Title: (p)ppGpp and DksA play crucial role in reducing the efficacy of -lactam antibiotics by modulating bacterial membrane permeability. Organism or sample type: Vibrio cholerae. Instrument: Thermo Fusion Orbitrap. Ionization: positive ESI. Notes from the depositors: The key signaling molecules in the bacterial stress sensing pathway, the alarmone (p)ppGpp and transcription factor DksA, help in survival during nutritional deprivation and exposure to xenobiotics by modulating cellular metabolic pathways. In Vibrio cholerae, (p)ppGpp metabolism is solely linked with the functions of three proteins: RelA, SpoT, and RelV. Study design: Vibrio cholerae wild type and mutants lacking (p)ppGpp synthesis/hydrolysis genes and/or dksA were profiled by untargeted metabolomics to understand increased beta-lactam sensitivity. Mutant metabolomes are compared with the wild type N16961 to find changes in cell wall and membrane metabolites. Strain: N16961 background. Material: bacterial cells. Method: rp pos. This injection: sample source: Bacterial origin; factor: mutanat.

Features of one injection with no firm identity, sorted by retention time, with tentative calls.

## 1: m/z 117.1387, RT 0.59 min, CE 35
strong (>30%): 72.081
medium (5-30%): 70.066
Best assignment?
[M+H]+ of C6H16N2; best candidate, uncertain: Tetramethylethylenediamine, CN(C)CCN(C)C. Class: Organonitrogen compounds. Confidence 0.62. The spectrum may be mixed.
Fragment ions: m/z 72.081 C4H10N+
Chance of each structure for C6H16N2 [M+H]+: Tetramethylethylenediamine, CN(C)CCN(C)C 0.62; N,N'-Diethylethylenediamine, CCNCCNCC 0.09; other 0.29

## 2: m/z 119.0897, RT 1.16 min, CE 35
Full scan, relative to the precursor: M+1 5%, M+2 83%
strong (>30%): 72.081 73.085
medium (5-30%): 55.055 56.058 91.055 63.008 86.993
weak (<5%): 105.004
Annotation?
Ion formula C5H12NO2+; adduct and structure open. The selected precursor is its M+1 isotope peak. Confidence 0.98.

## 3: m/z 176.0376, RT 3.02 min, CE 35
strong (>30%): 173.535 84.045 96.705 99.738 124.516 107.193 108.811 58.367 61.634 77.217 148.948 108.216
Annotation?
Ion formula C6H10NO3S+; adduct and structure open. This scan alone may not settle the call. Much of the strong signal is not assigned to this ion.

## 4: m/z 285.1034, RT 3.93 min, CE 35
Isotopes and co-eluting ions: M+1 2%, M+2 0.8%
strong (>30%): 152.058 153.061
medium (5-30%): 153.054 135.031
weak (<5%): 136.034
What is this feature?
Likely formula C10H13N5O5 ([M+H]+, ion C10H14N5O5+). Class: Purine nucleosides. The selected precursor is its M+1 isotope peak. Confidence 0.82.

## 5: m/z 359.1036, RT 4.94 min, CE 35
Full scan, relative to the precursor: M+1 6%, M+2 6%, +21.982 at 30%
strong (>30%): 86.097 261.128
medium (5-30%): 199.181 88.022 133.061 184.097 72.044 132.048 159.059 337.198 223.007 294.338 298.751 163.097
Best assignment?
Likely Phosphopantetheine, CC(C)(COP(=O)(O)O)C(O)C(=O)NCCC(=O)NCCS (C11H23N2O7PS, [M+H]+). Class: Organic phosphoric acids and derivatives. Confidence 0.75.
Fragment ions: m/z 72.044 C3H6NO+; m/z 86.097 C5H12N+; m/z 88.022 C3H6NS+; m/z 132.048 C5H10NOS+ (piece *CCC(=O)NCCS); m/z 133.061 C4H9N2O3+; m/z 159.059 C6H11N2OS+; m/z 163.097 C7H15O4+; m/z 184.097 C9H14NO3+; m/z 261.128 C11H21N2O3S+ (piece *CC(C)(C)C(O)C(=O)NCCC(=O)NCCS)
Chance of each structure for C11H23N2O7PS [M+H]+: Phosphopantetheine, CC(C)(COP(=O)(O)O)C(O)C(=O)NCCC(=O)NCCS 0.75; 4'-Phosphopantetheine, CC(C)(COO[PH](=O)O)C(O)C(=O)NCCC(=O)NCCS 0.06; other 0.19

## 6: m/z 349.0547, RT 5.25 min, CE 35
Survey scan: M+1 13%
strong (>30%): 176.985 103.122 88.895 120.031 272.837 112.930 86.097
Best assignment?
Ion formula C12H14KN4O6+; adduct and structure open. Another ion of the same compound would help confirm this. Much of the strong signal is not assigned to this ion.

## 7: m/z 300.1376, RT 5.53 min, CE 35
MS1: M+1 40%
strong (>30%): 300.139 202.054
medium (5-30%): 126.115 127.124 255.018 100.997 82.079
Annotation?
Low-mass fragments fit 127.124 C7H15N2+. Formula: undetermined. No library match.

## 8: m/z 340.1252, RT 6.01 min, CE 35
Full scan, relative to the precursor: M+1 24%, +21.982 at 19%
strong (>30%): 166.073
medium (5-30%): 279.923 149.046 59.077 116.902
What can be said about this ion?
Ranked ion formulas (unconfirmed): C13H18N5O6+, score 0.68. Top candidate: [M+H]+ of C13H17N5O6. Assuming C13H18N5O6+: fragments: 166.073 C6H8N5O+, 149.046 C6H5N4O+. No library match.

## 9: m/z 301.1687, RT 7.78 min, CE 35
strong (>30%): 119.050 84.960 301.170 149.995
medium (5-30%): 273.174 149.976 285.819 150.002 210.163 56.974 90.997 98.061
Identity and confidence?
Low-mass fragments fit 98.061 C5H8NO+. Formula: undetermined. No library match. The spectrum may be mixed.

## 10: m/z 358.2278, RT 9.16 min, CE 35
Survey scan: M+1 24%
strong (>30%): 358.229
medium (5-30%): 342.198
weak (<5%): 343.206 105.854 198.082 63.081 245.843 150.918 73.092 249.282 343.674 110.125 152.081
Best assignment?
[M]+ of C24H28N3; best candidate, uncertain: CNc1ccc(C(=C2C=CC(=[N+](C)C)C=C2)c2ccc(N(C)C)cc2)cc1. Confidence 0.59.
Fragment ions: m/z 342.198 C23H24N3+; m/z 343.206 C23H25N3+•; m/z 358.229 C24H28N3+ (precursor)
Chance of each structure for C24H28N3 [M]+: CNc1ccc(C(=C2C=CC(=[N+](C)C)C=C2)c2ccc(N(C)C)cc2)cc1 0.59; other 0.41

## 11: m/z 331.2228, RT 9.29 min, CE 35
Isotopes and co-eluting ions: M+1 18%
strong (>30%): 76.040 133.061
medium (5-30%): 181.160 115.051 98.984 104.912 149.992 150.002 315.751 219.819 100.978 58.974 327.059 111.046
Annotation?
Likely formula C16H30N2O5 ([M+H]+, ion C16H31N2O5+). Class: Carboxylic acids and derivatives. This scan alone may not settle the call. Confidence 0.92.
Fragment ions: m/z 76.040 C2H6NO2+; m/z 115.051 C4H7N2O2+; m/z 133.061 C4H9N2O3+; m/z 181.160 C12H21O+
Chance of each structure for C16H30N2O5 [M+H]+: CCCCCCCCCC(O)CC(=O)NCC(=O)NCC(=O)O (in silico) 0.18; other 0.82

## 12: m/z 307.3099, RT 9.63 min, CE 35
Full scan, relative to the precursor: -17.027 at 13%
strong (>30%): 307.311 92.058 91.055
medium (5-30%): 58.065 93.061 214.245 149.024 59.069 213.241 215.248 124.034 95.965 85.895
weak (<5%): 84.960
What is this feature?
Low-mass fragments fit 91.055 C7H7+, 58.065 C3H8N+. Commonly read as 91.055 (benzyl or tropylium), though other structures fit. Formula: undetermined. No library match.

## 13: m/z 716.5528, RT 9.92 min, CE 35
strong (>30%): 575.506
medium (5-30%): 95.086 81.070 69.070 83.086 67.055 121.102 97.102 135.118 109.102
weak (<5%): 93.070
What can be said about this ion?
Low-mass fragments fit 135.118 C10H15+, 121.102 C9H13+, 109.102 C8H13+, 97.102 C7H13+, 95.086 C7H11+, 83.086 C6H11+, 81.070 C6H9+, 69.070 C5H9+, 67.055 C5H7+. Formula: undetermined. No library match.

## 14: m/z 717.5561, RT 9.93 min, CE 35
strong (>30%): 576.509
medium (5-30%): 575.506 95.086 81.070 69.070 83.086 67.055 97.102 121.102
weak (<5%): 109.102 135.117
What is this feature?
Low-mass fragments fit 121.102 C9H13+, 97.102 C7H13+, 95.086 C7H11+, 83.086 C6H11+, 81.070 C6H9+, 69.070 C5H9+, 67.055 C5H7+. Ranked ion formulas (unconfirmed): C39H78N2O7P+, score 0.19. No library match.

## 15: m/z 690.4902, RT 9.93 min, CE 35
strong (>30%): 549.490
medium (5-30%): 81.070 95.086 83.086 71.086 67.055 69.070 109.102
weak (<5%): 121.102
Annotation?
Low-mass fragments fit 109.102 C8H13+, 95.086 C7H11+, 83.086 C6H11+, 81.070 C6H9+, 71.086 C5H11+, 69.070 C5H9+, 67.055 C5H7+. Formula: undetermined. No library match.

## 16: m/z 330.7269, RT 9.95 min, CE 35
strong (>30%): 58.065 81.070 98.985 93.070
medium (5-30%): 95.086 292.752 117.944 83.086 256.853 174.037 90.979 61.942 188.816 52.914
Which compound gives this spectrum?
Low-mass fragments fit 95.086 C7H11+, 93.070 C7H9+, 83.086 C6H11+, 81.070 C6H9+, 58.065 C3H8N+. Formula: undetermined. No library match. The spectrum may be mixed.

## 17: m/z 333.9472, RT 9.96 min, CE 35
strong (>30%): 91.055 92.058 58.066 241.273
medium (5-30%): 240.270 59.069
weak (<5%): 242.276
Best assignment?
Low-mass fragments fit 91.055 C7H7+, 58.066 C3H8N+. Commonly read as 91.055 (benzyl or tropylium), though other structures fit. Formula: undetermined. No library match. The spectrum may be mixed.

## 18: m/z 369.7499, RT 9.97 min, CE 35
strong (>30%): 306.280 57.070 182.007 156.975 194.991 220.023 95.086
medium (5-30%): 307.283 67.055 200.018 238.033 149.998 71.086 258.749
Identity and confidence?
Likely multiply charged ion. Another ion of the same compound would help confirm this. Confidence 0.90.

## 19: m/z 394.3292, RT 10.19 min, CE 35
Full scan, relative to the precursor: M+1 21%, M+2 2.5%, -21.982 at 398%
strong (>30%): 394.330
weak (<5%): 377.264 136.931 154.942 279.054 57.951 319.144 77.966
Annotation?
Ion formula C22H45NNaO3+; adduct and structure open. Another ion of the same compound would help confirm this.

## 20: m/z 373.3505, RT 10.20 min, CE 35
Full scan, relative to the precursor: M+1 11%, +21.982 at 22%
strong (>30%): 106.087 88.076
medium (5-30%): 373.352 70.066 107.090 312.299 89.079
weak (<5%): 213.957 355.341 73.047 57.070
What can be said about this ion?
Likely formula C22H45NO3 ([M+H]+, ion C22H46NO3+). Class: Fatty Acyls. The selected precursor is its M+1 isotope peak. Confidence 0.91.

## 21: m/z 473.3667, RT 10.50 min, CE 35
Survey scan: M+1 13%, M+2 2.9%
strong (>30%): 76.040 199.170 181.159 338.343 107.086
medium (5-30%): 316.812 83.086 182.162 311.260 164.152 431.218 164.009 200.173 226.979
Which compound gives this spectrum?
Low-mass fragments fit 107.086 C8H11+, 83.086 C6H11+, 76.040 C2H6NO2+. Formula: undetermined. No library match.

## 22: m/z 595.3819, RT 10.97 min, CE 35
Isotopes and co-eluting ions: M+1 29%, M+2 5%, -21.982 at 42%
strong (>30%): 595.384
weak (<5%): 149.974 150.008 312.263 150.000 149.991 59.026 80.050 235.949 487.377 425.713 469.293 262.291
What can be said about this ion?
Ion formula C31H56NaO9+; adduct and structure open. Another ion of the same compound would help confirm this.

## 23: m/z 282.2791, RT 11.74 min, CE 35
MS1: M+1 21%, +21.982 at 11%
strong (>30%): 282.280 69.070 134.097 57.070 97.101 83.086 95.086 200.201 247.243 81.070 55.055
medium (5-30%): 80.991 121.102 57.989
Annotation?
A weak lead: FA 18:1 amide, C18H35NO, [M+H]+. Confidence 0.69.
Fragment ions: m/z 55.055 C4H7+; m/z 57.070 C4H9+; m/z 69.070 C5H9+; m/z 81.070 C6H9+; m/z 83.086 C6H11+; m/z 95.086 C7H11+; m/z 97.101 C7H13+; m/z 121.102 C9H13+; m/z 200.201 C12H26NO+; m/z 247.243 C18H31+; m/z 282.280 C18H36NO+ (precursor)
